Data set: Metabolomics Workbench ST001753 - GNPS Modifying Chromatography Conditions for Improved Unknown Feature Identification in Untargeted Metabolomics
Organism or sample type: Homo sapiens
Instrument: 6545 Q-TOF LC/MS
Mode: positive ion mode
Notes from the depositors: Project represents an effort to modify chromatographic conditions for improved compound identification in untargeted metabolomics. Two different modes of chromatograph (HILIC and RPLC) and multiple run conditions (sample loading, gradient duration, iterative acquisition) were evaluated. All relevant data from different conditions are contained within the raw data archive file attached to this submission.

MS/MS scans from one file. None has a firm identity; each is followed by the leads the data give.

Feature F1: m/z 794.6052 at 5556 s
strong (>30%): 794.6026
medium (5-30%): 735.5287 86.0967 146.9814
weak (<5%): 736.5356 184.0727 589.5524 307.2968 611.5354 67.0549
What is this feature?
C44H86NNaO7P+; most likely C44H86NO7P as [M+Na]+. No structure assigned.
Peak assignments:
  m/z 67.0549 C5H7+
  m/z 86.0967 C5H12N+
  m/z 146.9814 C2H5NaO4P+
  m/z 735.5287 C41H77NaO7P+ loss of C3H9N
  m/z 794.6026 C44H86NNaO7P+ (precursor)

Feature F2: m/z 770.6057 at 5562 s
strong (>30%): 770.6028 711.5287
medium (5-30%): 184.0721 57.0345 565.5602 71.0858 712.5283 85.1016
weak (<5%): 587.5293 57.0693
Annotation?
Losses from the precursor: C3H9N to 711.5287. Low-mass fragments fit 85.1016 C6H13+, 71.0858 C5H11+, 57.0693 C4H9+, 57.0345 C3H5O+.

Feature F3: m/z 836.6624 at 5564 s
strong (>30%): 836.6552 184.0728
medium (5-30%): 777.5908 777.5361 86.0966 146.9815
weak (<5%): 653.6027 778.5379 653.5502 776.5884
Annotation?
Losses from the precursor: C3H9N to 777.5908. Low-mass fragments fit 86.0966 C5H12N+.

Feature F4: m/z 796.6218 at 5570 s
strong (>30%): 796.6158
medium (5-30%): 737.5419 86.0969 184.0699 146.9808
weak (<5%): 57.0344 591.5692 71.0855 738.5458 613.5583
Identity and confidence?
Best ion formula, uncertain: C44H88NNaO7P+.
Peak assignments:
  m/z 57.0344 C3H5O+
  m/z 71.0855 C5H11+
  m/z 86.0969 C5H12N+
  m/z 146.9808 C2H5NaO4P+
  m/z 613.5583 C41H73O3+
  m/z 737.5419 C41H79NaO7P+ loss of C3H9N
  m/z 796.6158 C44H88NNaO7P+ (precursor)

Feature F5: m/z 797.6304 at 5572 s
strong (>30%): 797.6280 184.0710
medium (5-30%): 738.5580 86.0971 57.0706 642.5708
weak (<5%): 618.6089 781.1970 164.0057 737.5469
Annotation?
Losses from the precursor: C3H9N to 738.5580. Low-mass fragments fit 86.0971 C5H12N+, 57.0706 C4H9+.

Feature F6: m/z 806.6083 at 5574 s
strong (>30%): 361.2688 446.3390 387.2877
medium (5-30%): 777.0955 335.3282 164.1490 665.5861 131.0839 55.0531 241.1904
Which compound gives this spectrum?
Ion formula C47H85NO7P+; adduct and structure open.

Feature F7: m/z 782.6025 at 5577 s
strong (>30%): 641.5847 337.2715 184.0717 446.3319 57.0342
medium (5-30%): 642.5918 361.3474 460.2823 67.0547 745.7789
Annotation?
Best ion formula, uncertain: C45H85NO7P+. Class: Glycerophospholipids.
Peak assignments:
  m/z 57.0342 C3H5O+
  m/z 67.0547 C5H7+
  m/z 184.0717 C5H15NO4P+
  m/z 337.2715 C21H37O3+
  m/z 361.3474 C25H45O+
  m/z 460.2823 C23H43NO6P+
  m/z 641.5847 C43H77O3+
  m/z 642.5918 C39H81NO3P+

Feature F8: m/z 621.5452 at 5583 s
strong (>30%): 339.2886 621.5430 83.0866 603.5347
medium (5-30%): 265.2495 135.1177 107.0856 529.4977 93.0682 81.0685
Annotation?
Best ion formula, uncertain: C39H73O5+.
Peak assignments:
  m/z 81.0685 C6H9+
  m/z 83.0866 C6H11+
  m/z 107.0856 C8H11+
  m/z 135.1177 C10H15+
  m/z 339.2886 C21H39O3+
  m/z 529.4977 C36H65O2+ loss of C3H8O3
  m/z 603.5347 C39H71O4+ loss of H2O
  m/z 621.5430 C39H73O5+ (precursor)

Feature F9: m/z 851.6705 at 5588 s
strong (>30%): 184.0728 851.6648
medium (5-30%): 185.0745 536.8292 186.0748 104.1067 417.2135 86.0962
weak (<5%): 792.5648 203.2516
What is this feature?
Low-mass fragments fit 104.1067 C5H14NO+, 86.0962 C5H12N+.

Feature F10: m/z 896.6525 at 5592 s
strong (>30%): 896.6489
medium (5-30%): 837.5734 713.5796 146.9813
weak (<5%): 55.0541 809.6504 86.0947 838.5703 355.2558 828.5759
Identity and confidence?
A weak lead: PC O-44:7, C52H92NO7P, [M+Na]+.
Peak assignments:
  m/z 55.0541 C4H7+
  m/z 146.9813 C2H5NaO4P+
  m/z 837.5734 C49H83NaO7P+ loss of C3H9N
  m/z 838.5703 C48H82NNaO7P+ loss of C4H10
  m/z 896.6489 C52H92NNaO7P+ (precursor)

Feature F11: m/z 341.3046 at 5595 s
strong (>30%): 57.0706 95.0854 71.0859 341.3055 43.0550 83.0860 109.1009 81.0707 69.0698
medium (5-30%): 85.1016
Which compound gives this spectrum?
Probably MG 18:0, C21H42O4, as [M+H-H2O]+.
Peak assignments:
  m/z 43.0550 C3H7+
  m/z 57.0706 C4H9+
  m/z 69.0698 C5H9+
  m/z 71.0859 C5H11+
  m/z 81.0707 C6H9+
  m/z 83.0860 C6H11+
  m/z 85.1016 C6H13+
  m/z 95.0854 C7H11+
  m/z 109.1009 C8H13+
  m/z 341.3055 C21H41O3+ (precursor)

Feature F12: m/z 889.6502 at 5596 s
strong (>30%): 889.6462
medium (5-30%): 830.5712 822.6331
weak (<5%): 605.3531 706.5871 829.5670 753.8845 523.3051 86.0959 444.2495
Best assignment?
Losses from the precursor: C3H9N to 830.5712. Low-mass fragments fit 86.0959 C5H12N+.

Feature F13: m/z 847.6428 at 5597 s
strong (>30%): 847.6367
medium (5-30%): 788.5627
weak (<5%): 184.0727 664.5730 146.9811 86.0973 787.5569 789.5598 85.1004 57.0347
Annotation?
Low-mass fragments fit 86.0973 C5H12N+, 85.1004 C6H13+.

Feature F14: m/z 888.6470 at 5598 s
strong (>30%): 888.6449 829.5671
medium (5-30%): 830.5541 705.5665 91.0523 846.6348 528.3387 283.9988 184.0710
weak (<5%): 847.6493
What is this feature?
Best ion formula, uncertain: C50H92NNaO8P+.
Peak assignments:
  m/z 528.3387 C26H52NNaO6P+
  m/z 829.5671 C47H83NaO8P+ loss of C3H9N
  m/z 847.6493 C50H90NO7P+•
  m/z 888.6449 C50H92NNaO8P+ (precursor)

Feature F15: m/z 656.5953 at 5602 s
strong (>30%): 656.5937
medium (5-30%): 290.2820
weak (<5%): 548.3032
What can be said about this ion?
Lipid Cer 41:2;O2 (C41H79NO3, [M+Na]+); chains and positions are not fixed. Another ion of the same compound would help confirm this.
